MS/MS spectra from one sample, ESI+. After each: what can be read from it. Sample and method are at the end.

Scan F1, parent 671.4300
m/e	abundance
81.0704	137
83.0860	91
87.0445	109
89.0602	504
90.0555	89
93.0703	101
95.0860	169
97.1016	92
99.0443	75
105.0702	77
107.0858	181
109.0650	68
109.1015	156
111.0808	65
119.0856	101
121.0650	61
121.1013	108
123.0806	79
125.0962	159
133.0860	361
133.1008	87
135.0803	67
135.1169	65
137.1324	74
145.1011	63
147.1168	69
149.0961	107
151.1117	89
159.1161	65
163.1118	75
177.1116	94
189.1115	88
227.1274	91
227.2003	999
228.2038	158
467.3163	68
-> Small ions: 163.1118 C11H15O+, 151.1117 C10H15O+, 149.0961 C10H13O+, 147.1168 C11H15+, 145.1011 C11H13+, 137.1324 C10H17+, 135.1169 C10H15+, 135.0803 C9H11O+, 133.1008 C10H13+, 133.0860 C6H13O3+, 125.0962 C8H13O+, 123.0806 C8H11O+, 121.1013 C9H13+, 121.0650 C8H9O+, 119.0856 C9H11+, 111.0808 C7H11O+, 109.1015 C8H13+, 109.0650 C7H9O+, 107.0858 C8H11+, 105.0702 C8H9+, 99.0443 C5H7O2+, 97.1016 C7H13+, 95.0860 C7H11+, 93.0703 C7H9+, 90.0555 C3H8NO2+, 89.0602 C4H9O2+, 87.0445 C4H7O2+, 83.0860 C6H11+, 81.0704 C6H9+. Commonly read as 133.0860 (polyethylene glycol unit), 89.0602 (polyethylene glycol unit), though other structures fit. RT = 5.2 min

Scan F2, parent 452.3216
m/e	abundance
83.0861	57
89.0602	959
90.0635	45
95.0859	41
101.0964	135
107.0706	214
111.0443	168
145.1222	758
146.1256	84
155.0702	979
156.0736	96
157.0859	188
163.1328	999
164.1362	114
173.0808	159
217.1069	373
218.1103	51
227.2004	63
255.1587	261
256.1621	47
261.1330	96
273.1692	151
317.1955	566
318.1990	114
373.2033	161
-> Tentatively Bis[2-(2-butoxyethoxy)ethyl] hexandioate, CCCCOCCOCCOC(=O)CCCCC(=O)OCCOCCOCCCC (C22H42O8, [M+NH4]+). Confidence 0.69. RT = 5.3 min.
Fragment ions: m/z 83.0861 C6H11+; m/z 89.0602 C4H9O2+; m/z 95.0859 C7H11+; m/z 101.0964 C6H13O+; m/z 107.0706 C4H11O3+; m/z 111.0443 C6H7O2+; m/z 145.1222 C8H17O2+; m/z 155.0702 C8H11O3+; m/z 157.0859 C8H13O3+; m/z 163.1328 C8H19O3+; m/z 173.0808 C8H13O4+; m/z 217.1069 C10H17O5+; m/z 227.2004 C14H27O2+
Candidates for C22H42O8 [M+NH4]+, with the chance of each: Bis[2-(2-butoxyethoxy)ethyl] hexandioate, CCCCOCCOCCOC(=O)CCCCC(=O)OCCOCCOCCCC: 69%; bis[2-(2-butoxyethoxy)ethyl] 2-propylpropanedioate, CCCCOCCOCCOC(=O)C(CCC)C(=O)OCCOCCOCCCC: 3%; none of these: 28%

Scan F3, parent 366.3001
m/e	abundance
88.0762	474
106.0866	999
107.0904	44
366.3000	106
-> Tentatively the lipid FA 18:3 amide of diethanolamine (C22H39NO3, [M+H]+). Confidence 0.65. RT = 5.3 min.
Fragment ions: m/z 88.0762 C4H10NO+; m/z 106.0866 C4H12NO2+; m/z 366.3000 C22H40NO3+ precursor

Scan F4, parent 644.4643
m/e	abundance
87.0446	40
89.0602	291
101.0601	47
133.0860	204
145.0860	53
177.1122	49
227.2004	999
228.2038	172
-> Tentative formulas, best first: C35H67NO7P+ (score 0.66, explains 89%). Top candidate: [M+H]+ of C35H66NO7P. Assuming C35H67NO7P+: main product ions: 227.2004 C14H27O2+, 145.0860 C7H13O3+, 101.0601 C5H9O2+, 87.0446 C4H7O2+. RT = 5.2 min

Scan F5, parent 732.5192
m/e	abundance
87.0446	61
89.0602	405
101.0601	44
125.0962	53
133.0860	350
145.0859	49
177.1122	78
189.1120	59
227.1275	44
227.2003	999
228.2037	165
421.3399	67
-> Tentative formulas, best first: C39H75NO9P+ (score 0.19, explains 87%). Small ions: 133.0860 C6H13O3+, 125.0962 C8H13O+, 89.0602 C4H9O2+, 87.0446 C4H7O2+. Commonly read as 133.0860 (polyethylene glycol unit), 89.0602 (polyethylene glycol unit), though other structures fit. RT = 5.2 min

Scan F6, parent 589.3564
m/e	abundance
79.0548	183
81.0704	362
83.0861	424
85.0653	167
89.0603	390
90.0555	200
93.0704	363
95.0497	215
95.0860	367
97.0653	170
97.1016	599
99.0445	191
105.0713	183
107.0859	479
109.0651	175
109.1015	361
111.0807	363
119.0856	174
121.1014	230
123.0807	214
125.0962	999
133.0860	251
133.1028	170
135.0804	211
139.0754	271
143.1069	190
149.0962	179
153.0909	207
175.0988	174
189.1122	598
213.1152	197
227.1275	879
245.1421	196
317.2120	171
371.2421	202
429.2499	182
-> Small ions: 149.0962 C10H13O+, 143.1069 C8H15O2+, 135.0804 C9H11O+, 133.0860 C6H13O3+, 125.0962 C8H13O+, 123.0807 C8H11O+, 121.1014 C9H13+, 119.0856 C9H11+, 111.0807 C7H11O+, 109.1015 C8H13+, 109.0651 C7H9O+, 107.0859 C8H11+, 99.0445 C5H7O2+, 97.1016 C7H13+, 97.0653 C6H9O+, 95.0860 C7H11+, 95.0497 C6H7O+, 93.0704 C7H9+, 90.0555 C3H8NO2+, 89.0603 C4H9O2+, 85.0653 C5H9O+, 83.0861 C6H11+, 81.0704 C6H9+, 79.0548 C6H7+. Commonly read as 133.0860 (polyethylene glycol unit), 89.0603 (polyethylene glycol unit), though other structures fit. RT = 5.2 min

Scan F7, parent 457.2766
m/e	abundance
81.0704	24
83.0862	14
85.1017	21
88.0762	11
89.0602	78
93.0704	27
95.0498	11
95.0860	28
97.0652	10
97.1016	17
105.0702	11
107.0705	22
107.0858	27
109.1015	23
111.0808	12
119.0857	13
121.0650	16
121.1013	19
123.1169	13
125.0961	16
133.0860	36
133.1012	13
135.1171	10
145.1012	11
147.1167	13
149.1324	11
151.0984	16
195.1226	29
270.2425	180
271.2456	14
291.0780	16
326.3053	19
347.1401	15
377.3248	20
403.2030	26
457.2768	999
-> Ion formula C22H42NaO8+; adduct and structure open. This ion alone may not settle the call. Confidence 0.98. RT = 5.3 min.
Fragment ions: m/z 81.0704 C6H9+; m/z 83.0862 C6H11+; m/z 85.1017 C6H13+; m/z 89.0602 C4H9O2+; m/z 93.0704 C7H9+; m/z 95.0498 C6H7O+; m/z 95.0860 C7H11+; m/z 97.0652 C6H9O+; m/z 97.1016 C7H13+; m/z 105.0702 C8H9+; m/z 107.0705 C4H11O3+; m/z 107.0858 C8H11+; m/z 109.1015 C8H13+; m/z 111.0808 C7H11O+; m/z 119.0857 C9H11+; m/z 121.0650 C8H9O+; m/z 121.1013 C9H13+; m/z 123.1169 C9H15+; m/z 125.0961 C8H13O+; m/z 133.0860 C6H13O3+; m/z 133.1012 C10H13+; m/z 135.1171 C10H15+; m/z 145.1012 C11H13+; m/z 147.1167 C11H15+; m/z 149.1324 C11H17+; m/z 195.1226 C8H19O5+; m/z 457.2768 C22H42NaO8+ precursor

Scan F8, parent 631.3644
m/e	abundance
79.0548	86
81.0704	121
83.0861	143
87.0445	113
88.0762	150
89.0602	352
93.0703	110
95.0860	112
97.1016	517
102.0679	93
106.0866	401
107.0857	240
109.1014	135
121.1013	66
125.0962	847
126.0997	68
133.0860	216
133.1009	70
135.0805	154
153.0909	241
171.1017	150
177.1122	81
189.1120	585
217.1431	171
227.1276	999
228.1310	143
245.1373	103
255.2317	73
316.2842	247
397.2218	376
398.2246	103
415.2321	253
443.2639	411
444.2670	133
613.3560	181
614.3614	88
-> C32H55O12+; most likely C32H54O12 as [M+H]+. No structure assigned. Confidence 0.78. RT = 5.3 min.
Fragment ions: m/z 79.0548 C6H7+; m/z 81.0704 C6H9+; m/z 83.0861 C6H11+; m/z 87.0445 C4H7O2+; m/z 89.0602 C4H9O2+; m/z 93.0703 C7H9+; m/z 95.0860 C7H11+; m/z 97.1016 C7H13+; m/z 107.0857 C8H11+; m/z 109.1014 C8H13+; m/z 121.1013 C9H13+; m/z 125.0962 C8H13O+; m/z 133.0860 C6H13O3+; m/z 133.1009 C10H13+; m/z 135.0805 C9H11O+; m/z 153.0909 C9H13O2+; m/z 171.1017 C9H15O3+; m/z 177.1122 C8H17O4+; m/z 189.1120 C9H17O4+; m/z 217.1431 C11H21O4+; m/z 227.1276 C12H19O4+; m/z 255.2317 C16H31O2+; m/z 397.2218 C21H33O7+; m/z 415.2321 C21H35O8+; m/z 443.2639 C23H39O8+; m/z 613.3560 C32H53O11+ (H2O lost)

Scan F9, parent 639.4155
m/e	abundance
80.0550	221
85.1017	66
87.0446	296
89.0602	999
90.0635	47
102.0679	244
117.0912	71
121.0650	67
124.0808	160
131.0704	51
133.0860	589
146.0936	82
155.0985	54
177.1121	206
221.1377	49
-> Small ions: 133.0860 C6H13O3+, 131.0704 C6H11O3+, 121.0650 C8H9O+, 117.0912 C6H13O2+, 89.0602 C4H9O2+, 87.0446 C4H7O2+, 85.1017 C6H13+. Commonly read as 133.0860 (polyethylene glycol unit), 89.0602 (polyethylene glycol unit), though other structures fit. RT = 5.3 min

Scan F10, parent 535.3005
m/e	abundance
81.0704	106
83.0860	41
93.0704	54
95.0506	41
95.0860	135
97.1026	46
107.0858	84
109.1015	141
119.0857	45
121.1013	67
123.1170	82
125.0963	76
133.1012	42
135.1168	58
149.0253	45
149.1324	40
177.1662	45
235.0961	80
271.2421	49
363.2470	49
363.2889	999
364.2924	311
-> Tentative formulas, best first: C28H43N2O8+ (score 0.38, explains 83%). Small ions: 135.1168 C10H15+, 125.0963 C8H13O+, 123.1170 C9H15+, 121.1013 C9H13+, 109.1015 C8H13+, 107.0858 C8H11+, 95.0860 C7H11+, 93.0704 C7H9+, 81.0704 C6H9+. RT = 5.2 min

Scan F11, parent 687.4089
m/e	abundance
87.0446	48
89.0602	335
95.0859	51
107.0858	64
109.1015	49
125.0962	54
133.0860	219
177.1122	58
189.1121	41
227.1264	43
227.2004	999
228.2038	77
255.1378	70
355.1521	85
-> Tentative formulas, best first: C37H60NaO10+ (score 0.10, explains 95%). Small ions: 133.0860 C6H13O3+, 125.0962 C8H13O+, 107.0858 C8H11+, 95.0859 C7H11+, 89.0602 C4H9O2+. Commonly read as 133.0860 (polyethylene glycol unit), 89.0602 (polyethylene glycol unit), though other structures fit. RT = 5.2 min

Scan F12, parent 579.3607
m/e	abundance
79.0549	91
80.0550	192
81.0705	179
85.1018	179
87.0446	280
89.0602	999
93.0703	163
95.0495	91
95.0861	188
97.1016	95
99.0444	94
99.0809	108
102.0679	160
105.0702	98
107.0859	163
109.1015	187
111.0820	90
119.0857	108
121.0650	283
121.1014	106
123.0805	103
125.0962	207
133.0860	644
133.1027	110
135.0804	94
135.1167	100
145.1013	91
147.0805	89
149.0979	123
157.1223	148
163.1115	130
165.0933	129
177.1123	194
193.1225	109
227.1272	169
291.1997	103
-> Small ions: 157.1223 C9H17O2+, 145.1013 C11H13+, 135.1167 C10H15+, 135.0804 C9H11O+, 133.0860 C6H13O3+, 125.0962 C8H13O+, 123.0805 C8H11O+, 121.1014 C9H13+, 121.0650 C8H9O+, 119.0857 C9H11+, 109.1015 C8H13+, 107.0859 C8H11+, 105.0702 C8H9+, 99.0809 C6H11O+, 99.0444 C5H7O2+, 97.1016 C7H13+, 95.0861 C7H11+, 95.0495 C6H7O+, 93.0703 C7H9+, 89.0602 C4H9O2+, 87.0446 C4H7O2+, 85.1018 C6H13+, 81.0705 C6H9+, 79.0549 C6H7+. Commonly read as 133.0860 (polyethylene glycol unit), 89.0602 (polyethylene glycol unit), though other structures fit. RT = 5.2 min

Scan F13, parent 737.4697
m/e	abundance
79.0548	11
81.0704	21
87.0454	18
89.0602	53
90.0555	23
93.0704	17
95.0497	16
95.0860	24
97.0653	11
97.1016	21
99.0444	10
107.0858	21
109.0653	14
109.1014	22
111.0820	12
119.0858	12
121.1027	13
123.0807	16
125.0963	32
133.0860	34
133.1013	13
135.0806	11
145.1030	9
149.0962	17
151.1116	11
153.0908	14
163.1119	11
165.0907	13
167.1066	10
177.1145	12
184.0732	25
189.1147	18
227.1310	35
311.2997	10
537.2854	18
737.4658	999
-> Small ions: 163.1119 C11H15O+, 151.1116 C10H15O+, 149.0962 C10H13O+, 135.0806 C9H11O+, 133.1013 C10H13+, 133.0860 C6H13O3+, 125.0963 C8H13O+, 123.0807 C8H11O+, 119.0858 C9H11+, 109.1014 C8H13+, 109.0653 C7H9O+, 107.0858 C8H11+, 99.0444 C5H7O2+, 97.1016 C7H13+, 97.0653 C6H9O+, 95.0860 C7H11+, 95.0497 C6H7O+, 93.0704 C7H9+, 90.0555 C3H8NO2+, 89.0602 C4H9O2+, 81.0704 C6H9+, 79.0548 C6H7+. Commonly read as 133.0860 (polyethylene glycol unit), 89.0602 (polyethylene glycol unit), though other structures fit. RT = 5.2 min

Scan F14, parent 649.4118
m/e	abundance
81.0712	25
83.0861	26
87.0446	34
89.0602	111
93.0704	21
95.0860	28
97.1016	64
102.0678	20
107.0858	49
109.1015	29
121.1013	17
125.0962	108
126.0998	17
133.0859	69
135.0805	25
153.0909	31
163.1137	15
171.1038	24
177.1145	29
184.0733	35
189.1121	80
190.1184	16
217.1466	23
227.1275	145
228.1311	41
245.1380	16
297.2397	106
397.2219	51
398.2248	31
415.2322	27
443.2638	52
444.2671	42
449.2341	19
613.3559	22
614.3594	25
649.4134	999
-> Tentative composition C31H62NaO12+. This ion alone may not settle the call. Confidence 0.74. RT = 5.2 min.
Fragment ions: m/z 83.0861 C6H11+; m/z 87.0446 C4H7O2+; m/z 89.0602 C4H9O2+; m/z 93.0704 C7H9+; m/z 95.0860 C7H11+; m/z 97.1016 C7H13+; m/z 107.0858 C8H11+; m/z 109.1015 C8H13+; m/z 121.1013 C9H13+; m/z 125.0962 C8H13O+; m/z 133.0859 C6H13O3+; m/z 135.0805 C9H11O+; m/z 153.0909 C9H13O2+; m/z 184.0733 C9H12O4+•; m/z 189.1121 C9H17O4+; m/z 227.1275 C12H19O4+; m/z 245.1380 C12H21O5+; m/z 297.2397 C16H34NaO3+; m/z 415.2322 C19H36NaO8+; m/z 449.2341 C19H38NaO10+; m/z 649.4134 C31H62NaO12+ precursor

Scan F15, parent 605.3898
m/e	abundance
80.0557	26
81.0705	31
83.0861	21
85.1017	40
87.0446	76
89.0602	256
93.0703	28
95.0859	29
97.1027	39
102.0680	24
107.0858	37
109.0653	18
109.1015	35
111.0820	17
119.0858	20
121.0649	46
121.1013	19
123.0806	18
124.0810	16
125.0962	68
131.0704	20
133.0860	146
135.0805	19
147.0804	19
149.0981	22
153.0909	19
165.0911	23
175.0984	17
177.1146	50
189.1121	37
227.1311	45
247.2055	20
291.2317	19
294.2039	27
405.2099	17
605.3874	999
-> Tentative composition C29H58NaO11+. This ion alone may not settle the call. Confidence 0.56. RT = 5.2 min.
Fragment ions: m/z 81.0705 C6H9+; m/z 83.0861 C6H11+; m/z 85.1017 C6H13+; m/z 87.0446 C4H7O2+; m/z 89.0602 C4H9O2+; m/z 93.0703 C7H9+; m/z 95.0859 C7H11+; m/z 107.0858 C8H11+; m/z 109.0653 C7H9O+; m/z 109.1015 C8H13+; m/z 119.0858 C9H11+; m/z 121.0649 C8H9O+; m/z 121.1013 C9H13+; m/z 123.0806 C8H11O+; m/z 125.0962 C8H13O+; m/z 131.0704 C6H11O3+; m/z 133.0860 C6H13O3+; m/z 135.0805 C9H11O+; m/z 147.0804 C10H11O+; m/z 153.0909 C9H13O2+; m/z 165.0911 C10H13O2+; m/z 189.1121 C9H17O4+; m/z 247.2055 C17H27O+; m/z 291.2317 C19H31O2+; m/z 405.2099 C17H34NaO9+; m/z 605.3874 C29H58NaO11+ precursor

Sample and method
Organism or sample type: Homo sapiens
Mass spectrometer: Q Exactive
Preparation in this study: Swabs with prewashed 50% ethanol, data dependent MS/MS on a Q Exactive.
Extract: 50% ethanol swab
Material: skin or object surface swab
Data set: MS Group 4 Person 4.1 through 4.4
Repository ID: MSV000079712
